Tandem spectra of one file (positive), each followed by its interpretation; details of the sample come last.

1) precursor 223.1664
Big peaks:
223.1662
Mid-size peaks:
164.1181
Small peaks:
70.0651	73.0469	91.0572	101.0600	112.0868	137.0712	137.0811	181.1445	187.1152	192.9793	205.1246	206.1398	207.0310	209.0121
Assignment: Tentative composition C10H19N6+. Retention 155 s.
Annotated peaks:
  m/z 223.1662 C10H19N6+ precursor
  m/z 206.1398 C10H16N5+
  m/z 181.1445 C9H17N4+
  m/z 164.1181 C9H14N3+
  m/z 112.0868 C5H10N3+
  m/z 70.0651 C4H8N+

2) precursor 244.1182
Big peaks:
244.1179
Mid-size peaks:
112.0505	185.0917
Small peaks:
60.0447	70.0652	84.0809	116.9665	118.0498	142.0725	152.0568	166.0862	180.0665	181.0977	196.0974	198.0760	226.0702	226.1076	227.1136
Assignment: Mass differences fit H2O to 226.1076, C2H6O to 198.0760. Low-mass fragments fit 118.0498 C4H8NO3+, 112.0505 C4H6N3O+, 84.0809 C5H10N+, 70.0652 C4H8N+, 60.0447 C2H6NO+. Possible markers: 84.0809 (lysine or pipecolate immonium). Retention 134 s.

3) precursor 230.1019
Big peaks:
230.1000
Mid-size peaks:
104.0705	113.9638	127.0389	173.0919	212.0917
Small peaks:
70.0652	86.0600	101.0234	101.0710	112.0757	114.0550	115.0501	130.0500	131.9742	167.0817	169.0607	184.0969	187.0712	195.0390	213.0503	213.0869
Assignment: Mass differences fit H2O to 212.0917, CH2O2 to 184.0969. Low-mass fragments fit 173.0919 C7H13N2O3+, 169.0607 C7H9N2O3+, 167.0817 C8H11N2O2+, 130.0500 C5H8NO3+, 127.0389 C6H7O3+, 114.0550 C5H8NO2+, 112.0757 C6H10NO+, 104.0705 C4H10NO2+, 101.0710 C4H9N2O+, 101.0234 C4H5O3+, 86.0600 C4H8NO+, 70.0652 C4H8N+. Possible markers: 70.0652 (proline immonium). Retention 135 s.

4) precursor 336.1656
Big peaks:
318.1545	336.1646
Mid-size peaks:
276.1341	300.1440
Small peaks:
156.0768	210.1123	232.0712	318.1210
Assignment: C14H26NO8+; most likely C14H25NO8 as [M+H]+. No structure assigned. Retention 160 s.
Annotated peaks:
  m/z 336.1646 C14H26NO8+ precursor
  m/z 318.1545 C14H24NO7+
  m/z 300.1440 C14H22NO6+
  m/z 210.1123 C11H16NO3+

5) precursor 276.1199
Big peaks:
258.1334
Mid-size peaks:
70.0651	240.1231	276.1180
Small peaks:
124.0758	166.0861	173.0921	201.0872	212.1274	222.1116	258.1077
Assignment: Tentative composition C10H18N3O6+. This scan alone may not settle the call. Retention 139 s.

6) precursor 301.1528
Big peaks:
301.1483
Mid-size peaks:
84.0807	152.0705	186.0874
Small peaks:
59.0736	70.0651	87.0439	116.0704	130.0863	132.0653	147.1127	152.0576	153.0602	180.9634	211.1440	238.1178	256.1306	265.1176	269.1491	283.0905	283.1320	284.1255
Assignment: Mass differences fit NH3 to 284.1255, CH3NO to 256.1306. Low-mass fragments fit 152.0705 C8H10NO2+, 147.1127 C6H15N2O2+, 132.0653 C5H10NO3+, 130.0863 C6H12NO2+, 116.0704 C5H10NO2+, 87.0439 C4H7O2+, 84.0807 C5H10N+, 70.0651 C4H8N+. Possible markers: 84.0807 (lysine or pipecolate immonium), 70.0651 (proline immonium). Retention 144 s.

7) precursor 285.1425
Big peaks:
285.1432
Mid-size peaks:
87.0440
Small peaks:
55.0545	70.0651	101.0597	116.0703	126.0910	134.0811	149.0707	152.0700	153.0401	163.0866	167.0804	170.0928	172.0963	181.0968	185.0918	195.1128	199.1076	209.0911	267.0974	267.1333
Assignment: Mass differences fit H2O to 267.1333. Low-mass fragments fit 134.0811 C5H12NO3+, 126.0910 C7H12NO+, 116.0703 C5H10NO2+, 101.0597 C5H9O2+, 87.0440 C4H7O2+, 70.0651 C4H8N+, 55.0545 C4H7+. Possible markers: 70.0651 (proline immonium). Retention 159 s.

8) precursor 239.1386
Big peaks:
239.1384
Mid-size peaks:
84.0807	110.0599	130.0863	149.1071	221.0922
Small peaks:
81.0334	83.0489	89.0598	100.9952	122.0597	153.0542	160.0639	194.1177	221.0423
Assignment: C12H19N2O3+; most likely C12H18N2O3 as [M+H]+. No structure assigned. Retention 152 s.
Annotated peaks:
  m/z 239.1384 C12H19N2O3+ precursor
  m/z 194.1177 C11H16NO2+
  m/z 153.0542 C8H9O3+
  m/z 149.1071 C9H13N2+
  m/z 130.0863 C6H12NO2+
  m/z 122.0597 C7H8NO+
  m/z 110.0599 C6H8NO+
  m/z 84.0807 C5H10N+
  m/z 83.0489 C5H7O+
  m/z 81.0334 C5H5O+
Chance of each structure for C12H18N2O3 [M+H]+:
  2-amino-6-(2-methyl-4-oxopyridin-1-yl)hexanoic acid, Cc1cc(=O)ccn1CCCCC(N)C(=O)O 0.19
  NC(CCCCNc1ccc(O)cc1)C(=O)O (in silico) 0.09
  none of these 0.72

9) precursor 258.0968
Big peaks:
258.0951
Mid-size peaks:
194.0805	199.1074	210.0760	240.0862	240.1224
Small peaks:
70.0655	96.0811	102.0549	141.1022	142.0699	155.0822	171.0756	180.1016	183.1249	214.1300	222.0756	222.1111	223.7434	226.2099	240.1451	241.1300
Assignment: Mass differences fit H2O to 240.0862, 2 H2O to 222.0756, CH2O2 + H2O to 194.0805. Low-mass fragments fit 96.0811 C6H10N+, 70.0655 C4H8N+. Possible markers: 70.0655 (proline immonium). Retention 141 s.

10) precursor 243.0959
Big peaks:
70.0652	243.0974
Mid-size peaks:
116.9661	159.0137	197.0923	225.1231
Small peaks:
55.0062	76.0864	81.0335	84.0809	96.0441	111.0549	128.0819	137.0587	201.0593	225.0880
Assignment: C10H15N2O5+; most likely C10H14N2O5 as [M+H]+. No structure assigned. Retention 143 s.
Annotated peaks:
  m/z 243.0974 C10H15N2O5+ precursor
  m/z 197.0923 C9H13N2O3+
  m/z 111.0549 C5H7N2O+
  m/z 96.0441 C5H6NO+
  m/z 84.0809 C5H10N+
  m/z 81.0335 C5H5O+
  m/z 70.0652 C4H8N+

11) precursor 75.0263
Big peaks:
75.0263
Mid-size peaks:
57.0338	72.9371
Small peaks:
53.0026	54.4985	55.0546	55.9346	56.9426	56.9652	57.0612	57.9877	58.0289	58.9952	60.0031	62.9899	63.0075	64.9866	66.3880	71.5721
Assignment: C3H7S+; most likely C3H6S as [M+H]+. No structure assigned. Retention 138 s.

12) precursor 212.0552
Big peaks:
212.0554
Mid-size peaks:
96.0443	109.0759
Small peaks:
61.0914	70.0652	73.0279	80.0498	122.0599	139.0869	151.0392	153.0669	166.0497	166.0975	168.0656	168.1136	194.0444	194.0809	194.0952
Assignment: Ion formula C9H10NO5+; adduct and structure open. Retention 148 s.

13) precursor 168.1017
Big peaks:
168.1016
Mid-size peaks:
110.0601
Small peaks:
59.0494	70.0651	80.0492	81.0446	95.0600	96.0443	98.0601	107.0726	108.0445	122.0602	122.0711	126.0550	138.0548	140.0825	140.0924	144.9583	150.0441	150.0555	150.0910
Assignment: C9H14NO2+; most likely C9H13NO2 as [M+H]+. No structure assigned. Retention 132 s.
Annotated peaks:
  m/z 168.1016 C9H14NO2+ precursor
  m/z 150.0910 C9H12NO+
  m/z 138.0548 C7H8NO2+
  m/z 126.0550 C6H8NO2+
  m/z 122.0602 C7H8NO+
  m/z 110.0601 C6H8NO+
  m/z 108.0445 C6H6NO+
  m/z 98.0601 C5H8NO+
  m/z 96.0443 C5H6NO+
  m/z 80.0492 C5H6N+
  m/z 70.0651 C4H8N+
  m/z 59.0494 C3H7O+

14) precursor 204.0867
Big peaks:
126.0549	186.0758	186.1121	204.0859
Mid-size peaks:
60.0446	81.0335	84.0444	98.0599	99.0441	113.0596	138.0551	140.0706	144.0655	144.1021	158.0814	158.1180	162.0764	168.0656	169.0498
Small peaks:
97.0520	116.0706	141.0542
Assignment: Ion formula C8H14NO5+; adduct and structure open. Retention 144 s.
Annotated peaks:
  m/z 204.0859 C8H14NO5+ precursor
  m/z 186.0758 C8H12NO4+
  m/z 169.0498 C8H9O4+
  m/z 168.0656 C8H10NO3+
  m/z 162.0764 C6H12NO4+
  m/z 158.0814 C7H12NO3+
  m/z 144.0655 C6H10NO3+
  m/z 141.0542 C7H9O3+
  m/z 140.0706 C7H10NO2+
  m/z 138.0551 C7H8NO2+
  m/z 126.0549 C6H8NO2+
  m/z 116.0706 C5H10NO2+
  m/z 113.0596 C6H9O2+
  m/z 99.0441 C5H7O2+
  m/z 98.0599 C5H8NO+
  m/z 84.0444 C4H6NO+
  m/z 81.0335 C5H5O+
  m/z 60.0446 C2H6NO+

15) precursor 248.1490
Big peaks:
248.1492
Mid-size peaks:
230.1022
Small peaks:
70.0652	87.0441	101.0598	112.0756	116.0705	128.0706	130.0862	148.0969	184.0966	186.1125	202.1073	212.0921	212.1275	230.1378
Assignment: C11H22NO5+; most likely C11H21NO5 as [M+H]+. No structure assigned. Retention 157 s.
Annotated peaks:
  m/z 248.1492 C11H22NO5+ precursor
  m/z 230.1378 C11H20NO4+
  m/z 212.1275 C11H18NO3+
  m/z 202.1073 C9H16NO4+
  m/z 186.1125 C9H16NO3+
  m/z 184.0966 C9H14NO3+
  m/z 148.0969 C6H14NO3+
  m/z 130.0862 C6H12NO2+
  m/z 128.0706 C6H10NO2+
  m/z 116.0705 C5H10NO2+
  m/z 112.0756 C6H10NO+
  m/z 101.0598 C5H9O2+
  m/z 87.0441 C4H7O2+
  m/z 70.0652 C4H8N+

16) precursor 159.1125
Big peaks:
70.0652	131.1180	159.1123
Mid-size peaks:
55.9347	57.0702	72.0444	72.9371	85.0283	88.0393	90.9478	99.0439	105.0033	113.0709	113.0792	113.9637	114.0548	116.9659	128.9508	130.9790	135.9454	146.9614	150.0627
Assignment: C7H15N2O2+; most likely C7H14N2O2 as [M+H]+. No structure assigned. Retention 145 s.
Annotated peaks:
  m/z 159.1123 C7H15N2O2+ precursor
  m/z 131.1180 C6H15N2O+
  m/z 114.0548 C5H8NO2+
  m/z 113.0709 C5H9N2O+
  m/z 99.0439 C5H7O2+
  m/z 88.0393 C3H6NO2+
  m/z 85.0283 C4H5O2+
  m/z 72.0444 C3H6NO+
  m/z 70.0652 C4H8N+
  m/z 57.0702 C4H9+

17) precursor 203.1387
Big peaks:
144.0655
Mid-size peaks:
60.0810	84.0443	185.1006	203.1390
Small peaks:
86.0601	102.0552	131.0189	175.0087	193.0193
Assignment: C9H19N2O3+; most likely C9H19N2O3 as [M]+. No structure assigned. Retention 135 s.
Annotated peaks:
  m/z 203.1390 C9H19N2O3+ precursor
  m/z 144.0655 C6H10NO3+
  m/z 102.0552 C4H8NO2+
  m/z 86.0601 C4H8NO+
  m/z 84.0443 C4H6NO+
  m/z 60.0810 C3H10N+

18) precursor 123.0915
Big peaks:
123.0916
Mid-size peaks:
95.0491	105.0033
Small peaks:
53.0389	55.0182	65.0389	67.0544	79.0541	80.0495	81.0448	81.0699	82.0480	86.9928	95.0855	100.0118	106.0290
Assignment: C7H11N2+; most likely C7H10N2 as [M+H]+. No structure assigned. Retention 133 s.

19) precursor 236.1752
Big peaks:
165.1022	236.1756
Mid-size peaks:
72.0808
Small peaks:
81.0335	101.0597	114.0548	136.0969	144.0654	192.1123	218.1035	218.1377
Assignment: Low-mass fragments fit 165.1022 C9H13N2O+, 81.0335 C5H5O+, 72.0808 C4H10N+. Ranked ion formulas (unconfirmed): C13H22N3O+ (47% of fragment height). Retention 157 s.

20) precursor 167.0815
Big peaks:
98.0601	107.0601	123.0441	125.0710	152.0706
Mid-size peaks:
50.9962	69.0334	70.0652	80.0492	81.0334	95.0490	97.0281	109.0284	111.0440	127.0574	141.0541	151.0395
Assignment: C8H11N2O2+; most likely C8H10N2O2 as [M+H]+. No structure assigned. Retention 127 s.
Annotated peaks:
  m/z 125.0710 C6H9N2O+
  m/z 123.0441 C7H7O2+
  m/z 111.0440 C6H7O2+
  m/z 109.0284 C6H5O2+
  m/z 107.0601 C6H7N2+
  m/z 98.0601 C5H8NO+
  m/z 97.0281 C5H5O2+
  m/z 95.0490 C6H7O+
  m/z 81.0334 C5H5O+
  m/z 80.0492 C5H6N+
  m/z 70.0652 C4H8N+
  m/z 69.0334 C4H5O+
Chance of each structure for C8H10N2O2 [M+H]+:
  N-(5-methyl-6-oxo-1H-pyridin-3-yl)acetamide, CC(=O)Nc1c[nH]c(=O)c(C)c1 0.31
  none of these 0.69

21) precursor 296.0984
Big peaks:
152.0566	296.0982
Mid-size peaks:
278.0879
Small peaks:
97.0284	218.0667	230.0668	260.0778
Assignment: C11H14N5O5+; most likely C11H13N5O5 as [M+H]+. No structure assigned. Retention 160 s.
Annotated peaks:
  m/z 296.0982 C11H14N5O5+ precursor
  m/z 278.0879 C11H12N5O4+
  m/z 260.0778 C11H10N5O3+
  m/z 230.0668 C10H8N5O2+
  m/z 218.0667 C9H8N5O2+
  m/z 152.0566 C5H6N5O+
  m/z 97.0284 C5H5O2+

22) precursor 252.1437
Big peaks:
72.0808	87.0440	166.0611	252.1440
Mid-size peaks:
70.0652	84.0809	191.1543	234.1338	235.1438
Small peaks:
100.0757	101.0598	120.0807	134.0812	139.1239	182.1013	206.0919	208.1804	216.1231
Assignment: Tentative composition C10H22NO6+. Retention 150 s.
Annotated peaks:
  m/z 252.1440 C10H22NO6+ precursor
  m/z 234.1338 C10H20NO5+
  m/z 216.1231 C10H18NO4+
  m/z 182.1013 C6H16NO5+
  m/z 134.0812 C5H12NO3+
  m/z 120.0807 C8H10N+
  m/z 101.0598 C5H9O2+
  m/z 100.0757 C5H10NO+
  m/z 87.0440 C4H7O2+
  m/z 84.0809 C5H10N+
  m/z 72.0808 C4H10N+
  m/z 70.0652 C4H8N+

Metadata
Species: Homo sapiens
Material: stool
Extract: wet
Method: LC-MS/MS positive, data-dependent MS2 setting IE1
Treatment: vegan diet
Title: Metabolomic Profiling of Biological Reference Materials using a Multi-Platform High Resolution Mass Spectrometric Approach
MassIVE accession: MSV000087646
